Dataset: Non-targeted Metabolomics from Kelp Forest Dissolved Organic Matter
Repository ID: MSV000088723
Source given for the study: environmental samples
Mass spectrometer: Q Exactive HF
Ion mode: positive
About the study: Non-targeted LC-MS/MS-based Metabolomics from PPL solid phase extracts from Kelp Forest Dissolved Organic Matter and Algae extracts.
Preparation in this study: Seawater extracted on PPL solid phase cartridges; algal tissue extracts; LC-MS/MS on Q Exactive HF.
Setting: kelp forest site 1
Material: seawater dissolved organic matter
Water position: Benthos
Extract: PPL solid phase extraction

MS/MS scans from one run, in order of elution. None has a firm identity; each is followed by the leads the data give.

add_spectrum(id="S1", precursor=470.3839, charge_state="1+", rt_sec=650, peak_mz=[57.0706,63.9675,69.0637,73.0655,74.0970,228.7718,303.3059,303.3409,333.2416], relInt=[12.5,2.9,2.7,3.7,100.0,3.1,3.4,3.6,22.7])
Best ion formula, uncertain: C27H52NO5+. This ion alone may not settle the call.
Peak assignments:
74.0970 C4H12N+
57.0706 C4H9+

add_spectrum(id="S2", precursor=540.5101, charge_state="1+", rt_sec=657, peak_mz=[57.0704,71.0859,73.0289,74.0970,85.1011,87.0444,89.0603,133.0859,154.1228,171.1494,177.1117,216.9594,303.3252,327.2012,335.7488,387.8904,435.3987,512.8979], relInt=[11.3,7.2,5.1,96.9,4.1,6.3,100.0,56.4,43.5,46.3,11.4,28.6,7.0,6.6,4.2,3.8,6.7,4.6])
Small ions: 171.1494 C9H19N2O+, 154.1228 C9H16NO+, 133.0859 C6H13O3+, 89.0603 C4H9O2+, 87.0444 C4H7O2+, 74.0970 C4H12N+, 73.0289 C3H5O2+, 71.0859 C5H11+, 57.0704 C4H9+. Often a marker: 133.0859 (polyethylene glycol unit), 89.0603 (polyethylene glycol unit); isomers are possible.

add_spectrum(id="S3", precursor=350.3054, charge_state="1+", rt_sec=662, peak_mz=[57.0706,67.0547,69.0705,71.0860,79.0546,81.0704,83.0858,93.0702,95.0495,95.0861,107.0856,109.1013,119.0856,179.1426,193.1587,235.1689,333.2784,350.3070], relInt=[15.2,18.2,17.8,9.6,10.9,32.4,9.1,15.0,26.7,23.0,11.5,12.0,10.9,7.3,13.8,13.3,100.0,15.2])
Ion formula C22H40NO2+; adduct and structure open.
Peak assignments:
350.3070 precursor
193.1587 C13H21O+
179.1426 C12H19O+
119.0856 C9H11+
109.1013 C8H13+
107.0856 C8H11+
95.0861 C7H11+
95.0495 C6H7O+
93.0702 C7H9+
83.0858 C6H11+
81.0704 C6H9+
79.0546 C6H7+
71.0860 C5H11+
69.0705 C5H9+
67.0547 C5H7+
57.0706 C4H9+

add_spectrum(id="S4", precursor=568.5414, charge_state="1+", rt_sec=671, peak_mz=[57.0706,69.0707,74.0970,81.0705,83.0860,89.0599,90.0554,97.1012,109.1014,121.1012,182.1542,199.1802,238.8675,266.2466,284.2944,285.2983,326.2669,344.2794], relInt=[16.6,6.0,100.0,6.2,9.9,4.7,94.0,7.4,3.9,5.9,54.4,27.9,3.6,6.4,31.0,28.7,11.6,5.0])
Small ions: 121.1012 C9H13+, 97.1012 C7H13+, 90.0554 C3H8NO2+, 83.0860 C6H11+, 81.0705 C6H9+, 74.0970 C4H12N+. Tentative formulas, best first: C34H70N3O3+, score 0.20.

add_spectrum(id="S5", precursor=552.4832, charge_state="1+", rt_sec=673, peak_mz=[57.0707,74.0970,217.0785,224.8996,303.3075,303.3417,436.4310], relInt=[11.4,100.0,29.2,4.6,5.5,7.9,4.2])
Ion formula C30H66NO7+; adduct and structure open. This scan alone may not settle the call.
Peak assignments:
57.0707 C4H9+

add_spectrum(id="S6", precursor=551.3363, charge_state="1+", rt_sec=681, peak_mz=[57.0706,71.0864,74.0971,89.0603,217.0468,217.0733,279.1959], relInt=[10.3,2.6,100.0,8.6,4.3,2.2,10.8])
Small ions: 89.0603 C4H9O2+, 74.0971 C4H12N+.

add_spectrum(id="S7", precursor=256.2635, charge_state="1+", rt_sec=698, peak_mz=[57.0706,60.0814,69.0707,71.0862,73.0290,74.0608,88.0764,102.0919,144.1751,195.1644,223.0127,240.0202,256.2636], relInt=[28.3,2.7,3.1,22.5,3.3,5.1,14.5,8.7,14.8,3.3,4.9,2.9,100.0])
[M+H]+ of C16H33NO; a weak lead is amylamine-C11:0, CCCCCCCCCCC(=O)NCCCCC or something close to it.
Peak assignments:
256.2636 precursor
144.1751 C9H22N+
102.0919 C5H12NO+
88.0764 C4H10NO+
74.0608 C3H8NO+
71.0862 C5H11+
69.0707 C5H9+
60.0814 C3H10N+
57.0706 C4H9+
Ranked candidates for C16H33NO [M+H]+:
N-nonylheptanamide, CCCCCCCCCNC(=O)CCCCCC 0.20
Palmitamide, CCCCCCCCCCCCCCCC(N)=O 0.14
amylamine-C11:0, CCCCCCCCCCC(=O)NCCCCC 0.04
N-(7-methyloctyl)heptanamide, CCCCCCC(=O)NCCCCCCC(C)C 0.04
N-hexyldecanamide, CCCCCCCCCC(=O)NCCCCCC 0.03
other 0.55

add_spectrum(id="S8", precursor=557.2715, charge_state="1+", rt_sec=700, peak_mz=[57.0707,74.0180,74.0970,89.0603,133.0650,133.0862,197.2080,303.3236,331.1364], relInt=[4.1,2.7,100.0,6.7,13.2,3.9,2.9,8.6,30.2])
Small ions: 89.0603 C4H9O2+, 74.0970 C4H12N+. Tentative formulas, best first: C26H41N2O11+, score 0.09.

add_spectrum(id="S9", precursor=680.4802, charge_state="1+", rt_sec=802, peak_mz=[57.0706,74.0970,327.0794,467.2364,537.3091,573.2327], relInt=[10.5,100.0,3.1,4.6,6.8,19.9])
Small ions: 74.0970 C4H12N+. Tentative formulas, best first: C42H67NO4P+, score 0.27.

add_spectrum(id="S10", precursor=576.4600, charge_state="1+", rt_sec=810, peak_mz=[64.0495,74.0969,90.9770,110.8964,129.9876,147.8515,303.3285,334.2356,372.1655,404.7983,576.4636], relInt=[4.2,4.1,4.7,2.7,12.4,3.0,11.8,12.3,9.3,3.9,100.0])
Ion formula C33H63NNaO5+; adduct and structure open. This ion alone may not settle the call.

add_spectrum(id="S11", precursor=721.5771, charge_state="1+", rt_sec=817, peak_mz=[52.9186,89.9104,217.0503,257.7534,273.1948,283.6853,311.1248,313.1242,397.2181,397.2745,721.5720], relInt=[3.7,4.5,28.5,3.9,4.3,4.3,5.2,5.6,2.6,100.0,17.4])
Best ion formula, uncertain: C47H77O5+.
Peak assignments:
721.5720 precursor
397.2745 C26H37O3+
217.0503 C12H9O4+

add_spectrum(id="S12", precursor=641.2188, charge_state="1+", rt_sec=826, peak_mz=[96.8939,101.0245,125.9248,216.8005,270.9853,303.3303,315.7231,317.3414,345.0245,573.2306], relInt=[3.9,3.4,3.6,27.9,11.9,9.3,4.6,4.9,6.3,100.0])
Tentative formulas, best first: C31H38NaO13+, score 0.14.

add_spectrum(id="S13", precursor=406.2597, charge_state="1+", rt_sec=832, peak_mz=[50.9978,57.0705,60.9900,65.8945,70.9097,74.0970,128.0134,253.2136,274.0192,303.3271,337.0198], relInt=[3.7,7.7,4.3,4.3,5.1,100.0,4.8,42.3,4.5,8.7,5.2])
Small ions: 74.0970 C4H12N+, 57.0705 C4H9+.

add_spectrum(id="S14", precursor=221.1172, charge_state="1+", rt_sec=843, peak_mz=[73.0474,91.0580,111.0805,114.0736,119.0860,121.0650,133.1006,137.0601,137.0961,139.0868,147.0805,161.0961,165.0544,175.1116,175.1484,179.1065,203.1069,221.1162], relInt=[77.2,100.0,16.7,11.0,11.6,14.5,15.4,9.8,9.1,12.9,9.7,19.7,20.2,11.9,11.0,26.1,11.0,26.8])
Ion formula C13H17O3+; adduct and structure open. Some main peaks are unassigned, so the spectrum may be mixed.
